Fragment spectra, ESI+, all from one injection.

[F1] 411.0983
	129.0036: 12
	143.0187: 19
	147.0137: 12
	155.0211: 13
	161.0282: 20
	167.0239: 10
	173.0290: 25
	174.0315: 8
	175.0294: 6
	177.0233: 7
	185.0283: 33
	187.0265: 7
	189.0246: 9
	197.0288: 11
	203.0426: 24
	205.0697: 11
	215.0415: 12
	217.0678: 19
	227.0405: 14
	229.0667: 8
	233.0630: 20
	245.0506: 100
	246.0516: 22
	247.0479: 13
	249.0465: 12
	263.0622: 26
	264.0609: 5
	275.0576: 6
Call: Losses from the precursor: C6H10O5 to 249.0465. Ranked ion formulas (unconfirmed): C19H18F3N2O3S+ (100% of fragment height). Retention 0.3 min.

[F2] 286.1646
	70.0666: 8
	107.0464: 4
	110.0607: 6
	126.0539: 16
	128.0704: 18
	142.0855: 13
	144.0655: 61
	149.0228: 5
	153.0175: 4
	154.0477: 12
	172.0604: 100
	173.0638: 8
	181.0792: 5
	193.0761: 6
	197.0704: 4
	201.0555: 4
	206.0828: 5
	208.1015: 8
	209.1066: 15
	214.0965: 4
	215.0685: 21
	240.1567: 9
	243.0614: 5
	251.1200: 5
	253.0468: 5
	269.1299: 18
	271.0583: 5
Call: Ion formula probably C14H24NO5+. Estimated probability 0.75. Retention 3.1 min.
Fragment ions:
  172.0604 C7H10NO4+
  153.0175 C7H5O4+
  149.0228 C8H5O3+
  144.0655 C6H10NO3+
  142.0855 C7H12NO2+
  128.0704 C6H10NO2+
  126.0539 C6H8NO2+
  110.0607 C6H8NO+

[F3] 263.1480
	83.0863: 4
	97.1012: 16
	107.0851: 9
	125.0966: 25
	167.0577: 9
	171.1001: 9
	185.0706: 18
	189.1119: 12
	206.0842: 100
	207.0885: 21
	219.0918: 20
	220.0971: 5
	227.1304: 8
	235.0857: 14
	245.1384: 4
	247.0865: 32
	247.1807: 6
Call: Low-mass fragments fit 125.0966 C8H13O+, 97.1012 C7H13+. Retention 4.0 min.

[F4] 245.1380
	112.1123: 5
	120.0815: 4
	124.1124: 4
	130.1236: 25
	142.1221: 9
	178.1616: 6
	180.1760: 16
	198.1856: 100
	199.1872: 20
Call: Ion formula probably C12H21O5+. This ion alone may not settle the call. Much of the strong signal is not assigned to this ion. Retention 4.0 min.

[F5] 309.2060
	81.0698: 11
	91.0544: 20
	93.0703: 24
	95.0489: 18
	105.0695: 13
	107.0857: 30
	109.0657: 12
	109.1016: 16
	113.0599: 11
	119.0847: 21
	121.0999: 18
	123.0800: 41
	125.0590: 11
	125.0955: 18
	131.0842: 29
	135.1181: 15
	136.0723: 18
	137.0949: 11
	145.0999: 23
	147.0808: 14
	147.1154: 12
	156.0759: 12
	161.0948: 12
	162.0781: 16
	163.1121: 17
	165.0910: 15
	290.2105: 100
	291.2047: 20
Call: Ion formula probably C18H29O4+. Estimated probability 0.87. Retention 4.3 min.
Fragment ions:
  165.0910 C10H13O2+
  163.1121 C11H15O+
  147.0808 C10H11O+
  125.0955 C8H13O+
  125.0590 C7H9O2+
  123.0800 C8H11O+
  119.0847 C9H11+
  113.0599 C6H9O2+
  109.1016 C8H13+
  109.0657 C7H9O+
  107.0857 C8H11+
  105.0695 C8H9+
  95.0489 C6H7O+
  93.0703 C7H9+
  91.0544 C7H7+
  81.0698 C6H9+

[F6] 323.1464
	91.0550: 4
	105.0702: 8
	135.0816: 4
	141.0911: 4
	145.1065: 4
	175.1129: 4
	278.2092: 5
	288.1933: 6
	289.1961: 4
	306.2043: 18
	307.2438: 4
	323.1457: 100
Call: Low-mass fragments fit 141.0911 C8H13O2+, 105.0702 C8H9+. Retention 4.5 min.

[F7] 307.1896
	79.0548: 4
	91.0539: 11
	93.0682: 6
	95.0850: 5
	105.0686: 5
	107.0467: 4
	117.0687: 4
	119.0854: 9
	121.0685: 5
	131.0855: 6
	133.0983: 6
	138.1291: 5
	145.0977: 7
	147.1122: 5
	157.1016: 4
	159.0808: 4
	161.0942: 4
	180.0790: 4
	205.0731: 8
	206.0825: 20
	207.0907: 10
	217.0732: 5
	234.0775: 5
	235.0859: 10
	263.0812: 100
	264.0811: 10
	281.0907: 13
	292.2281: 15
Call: Low-mass fragments fit 131.0855 C10H11+, 119.0854 C9H11+, 91.0539 C7H7+. Retention 4.6 min.

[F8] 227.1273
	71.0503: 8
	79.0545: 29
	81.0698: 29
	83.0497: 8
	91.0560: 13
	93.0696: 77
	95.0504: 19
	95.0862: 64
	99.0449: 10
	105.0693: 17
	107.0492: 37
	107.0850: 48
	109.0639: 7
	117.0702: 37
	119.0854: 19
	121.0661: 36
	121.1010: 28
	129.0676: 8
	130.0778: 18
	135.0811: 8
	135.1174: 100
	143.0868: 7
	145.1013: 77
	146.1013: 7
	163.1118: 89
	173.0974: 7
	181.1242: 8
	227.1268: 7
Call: Likely formula C12H18O4 ([M+H]+, ion C12H19O4+). Estimated probability 0.90. Retention 4.7 min.
Fragment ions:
  227.1268 precursor
  163.1118 C11H15O+ (CH2O2 + H2O lost)
  145.1013 C11H13+ (CH6O4 lost)
  135.1174 C10H15+ (C2H4O4 lost)
  135.0811 C9H11O+ (C3H8O3 lost)
  130.0778 C10H10+•
  121.1010 C9H13+
  119.0854 C9H11+
  117.0702 C9H9+
  109.0639 C7H9O+
  107.0850 C8H11+
  107.0492 C7H7O+
  105.0693 C8H9+
  99.0449 C5H7O2+
  95.0862 C7H11+
  93.0696 C7H9+
  83.0497 C5H7O+
  81.0698 C6H9+
  79.0545 C6H7+

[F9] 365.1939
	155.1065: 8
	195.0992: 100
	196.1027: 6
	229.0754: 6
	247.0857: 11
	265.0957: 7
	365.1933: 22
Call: Ion formula probably C18H30NaO6+. A better scan would help confirm this. Estimated probability 0.67. Retention 4.7 min.
Fragment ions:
  365.1933 precursor
  195.0992 C9H16NaO3+
  155.1065 C9H15O2+

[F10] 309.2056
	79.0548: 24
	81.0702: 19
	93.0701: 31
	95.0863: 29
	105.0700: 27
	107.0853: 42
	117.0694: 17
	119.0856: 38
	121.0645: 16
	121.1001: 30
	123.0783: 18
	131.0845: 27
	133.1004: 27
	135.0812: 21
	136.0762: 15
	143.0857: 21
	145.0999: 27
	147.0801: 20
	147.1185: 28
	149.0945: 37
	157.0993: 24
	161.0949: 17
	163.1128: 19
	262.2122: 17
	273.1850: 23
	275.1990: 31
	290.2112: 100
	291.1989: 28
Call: Ion formula C18H29O4+; adduct and structure open. Retention 4.8 min.

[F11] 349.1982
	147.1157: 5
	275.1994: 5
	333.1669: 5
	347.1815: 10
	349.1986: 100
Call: Ion formula probably C18H30NaO5+. Retention 4.8 min.

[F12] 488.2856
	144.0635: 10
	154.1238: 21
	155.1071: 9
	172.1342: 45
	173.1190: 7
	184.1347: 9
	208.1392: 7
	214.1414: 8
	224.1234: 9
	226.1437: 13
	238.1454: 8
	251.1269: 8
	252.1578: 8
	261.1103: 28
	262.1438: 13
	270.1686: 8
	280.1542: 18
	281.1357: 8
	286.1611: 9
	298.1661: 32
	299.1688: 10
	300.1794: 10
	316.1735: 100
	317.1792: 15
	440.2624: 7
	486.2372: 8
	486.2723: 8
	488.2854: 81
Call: Low-mass fragments fit 155.1071 C9H15O2+. Retention 5.1 min.

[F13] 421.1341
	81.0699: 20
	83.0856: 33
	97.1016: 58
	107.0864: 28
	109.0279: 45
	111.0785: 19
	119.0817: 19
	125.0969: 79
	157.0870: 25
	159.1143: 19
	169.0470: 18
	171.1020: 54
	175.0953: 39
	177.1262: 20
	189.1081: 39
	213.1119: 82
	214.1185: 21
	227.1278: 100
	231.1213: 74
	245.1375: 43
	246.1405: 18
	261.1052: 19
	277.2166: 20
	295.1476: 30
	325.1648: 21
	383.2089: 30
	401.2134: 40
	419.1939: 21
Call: Ion formula probably C17H25O12+. Estimated probability 0.54. Retention 5.1 min.
Fragment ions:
  245.1375 C12H21O5+
  227.1278 C12H19O4+
  213.1119 C11H17O4+
  171.1020 C9H15O3+
  125.0969 C8H13O+
  109.0279 C6H5O2+
  107.0864 C8H11+
  97.1016 C7H13+
  83.0856 C6H11+
  81.0699 C6H9+
Candidates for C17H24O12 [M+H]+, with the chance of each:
  CC(=O)OCC1OC(OCCC(=O)O)C(OC(C)=O)C(OC(C)=O)C1OC(C)=O, p=7%
  COC(=O)COC1OC(COC(C)=O)C(OC(C)=O)C(OC(C)=O)C1OC(C)=O, p=5%
  none of these, p=88%

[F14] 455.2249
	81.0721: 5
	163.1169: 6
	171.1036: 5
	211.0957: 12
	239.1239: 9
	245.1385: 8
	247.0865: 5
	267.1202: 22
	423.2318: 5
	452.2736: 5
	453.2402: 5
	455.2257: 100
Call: Ion formula probably C21H36NaO9+. Retention 5.3 min.

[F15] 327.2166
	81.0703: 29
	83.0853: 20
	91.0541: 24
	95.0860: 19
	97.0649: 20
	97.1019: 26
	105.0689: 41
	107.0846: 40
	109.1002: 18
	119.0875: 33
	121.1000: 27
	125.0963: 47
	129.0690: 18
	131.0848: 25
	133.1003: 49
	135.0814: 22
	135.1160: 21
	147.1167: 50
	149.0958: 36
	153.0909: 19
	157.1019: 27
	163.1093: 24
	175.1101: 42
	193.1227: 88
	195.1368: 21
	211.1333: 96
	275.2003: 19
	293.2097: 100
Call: Likely formula C18H30O5 ([M+H]+, ion C18H31O5+). Estimated probability 0.74. Retention 5.4 min.
Fragment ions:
  211.1333 C12H19O3+
  193.1227 C12H17O2+
  157.1019 C12H13+
  153.0909 C9H13O2+
  149.0958 C10H13O+
  147.1167 C11H15+
  135.1160 C10H15+
  133.1003 C10H13+
  131.0848 C10H11+
  129.0690 C10H9+
  125.0963 C8H13O+
  109.1002 C8H13+
  107.0846 C8H11+
  105.0689 C8H9+
  97.1019 C7H13+
  97.0649 C6H9O+
  95.0860 C7H11+
  91.0541 C7H7+
  83.0853 C6H11+
  81.0703 C6H9+

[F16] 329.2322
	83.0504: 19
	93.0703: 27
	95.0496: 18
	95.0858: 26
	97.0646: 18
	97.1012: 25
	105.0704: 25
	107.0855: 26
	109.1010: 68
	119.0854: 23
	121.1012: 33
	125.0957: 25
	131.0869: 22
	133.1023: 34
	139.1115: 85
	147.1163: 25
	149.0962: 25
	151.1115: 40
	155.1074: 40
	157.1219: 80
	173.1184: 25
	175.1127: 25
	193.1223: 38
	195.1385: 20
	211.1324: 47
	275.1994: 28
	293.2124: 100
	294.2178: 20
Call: Likely formula C18H32O5 ([M+H]+, ion C18H33O5+). Estimated probability 0.81. Retention 5.5 min.
Fragment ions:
  275.1994 C18H27O2+ (3 H2O lost)
  211.1324 C12H19O3+
  195.1385 C12H19O2+
  157.1219 C9H17O2+
  155.1074 C9H15O2+
  151.1115 C10H15O+
  149.0962 C10H13O+
  147.1163 C11H15+
  139.1115 C9H15O+
  125.0957 C8H13O+
  121.1012 C9H13+
  119.0854 C9H11+
  109.1010 C8H13+
  107.0855 C8H11+
  105.0704 C8H9+
  97.1012 C7H13+
  97.0646 C6H9O+
  95.0858 C7H11+
  95.0496 C6H7O+
  93.0703 C7H9+

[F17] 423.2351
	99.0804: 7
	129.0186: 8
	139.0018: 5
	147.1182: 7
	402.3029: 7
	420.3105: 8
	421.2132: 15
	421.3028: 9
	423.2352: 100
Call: Ion formula C21H36NaO7+; adduct and structure open. A better scan would help confirm this. Retention 5.6 min.

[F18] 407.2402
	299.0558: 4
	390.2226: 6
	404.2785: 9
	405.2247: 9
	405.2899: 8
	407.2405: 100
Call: Ion formula probably C21H36NaO6+. A better scan would help confirm this. Retention 5.7 min.

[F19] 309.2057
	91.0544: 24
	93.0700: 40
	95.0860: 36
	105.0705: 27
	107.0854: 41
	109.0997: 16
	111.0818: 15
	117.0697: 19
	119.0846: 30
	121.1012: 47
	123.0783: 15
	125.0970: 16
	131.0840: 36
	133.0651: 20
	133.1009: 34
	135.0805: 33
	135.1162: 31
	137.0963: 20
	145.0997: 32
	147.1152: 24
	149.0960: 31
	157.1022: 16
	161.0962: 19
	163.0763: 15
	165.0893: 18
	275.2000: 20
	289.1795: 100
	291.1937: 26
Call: Ion formula C18H29O4+; adduct and structure open. Estimated probability 0.97. Retention 5.8 min.
Fragment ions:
  161.0962 C11H13O+
  149.0960 C10H13O+
  137.0963 C9H13O+
  135.1162 C10H15+
  135.0805 C9H11O+
  133.1009 C10H13+
  133.0651 C9H9O+
  121.1012 C9H13+
  119.0846 C9H11+
  117.0697 C9H9+
  107.0854 C8H11+
  105.0705 C8H9+
  95.0860 C7H11+
  93.0700 C7H9+
  91.0544 C7H7+

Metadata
Source given for the study: food metagenome
Instrument: maXis
Method: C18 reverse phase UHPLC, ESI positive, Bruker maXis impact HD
Setting: solid material, frozen
Extract: ethanol-water (19:1)
Food category: food_source_complex
Material: Grain_mixtures_zoo_foods_soy_base
Dataset: GFOP - Food - Beverage - Data set 1
Tags: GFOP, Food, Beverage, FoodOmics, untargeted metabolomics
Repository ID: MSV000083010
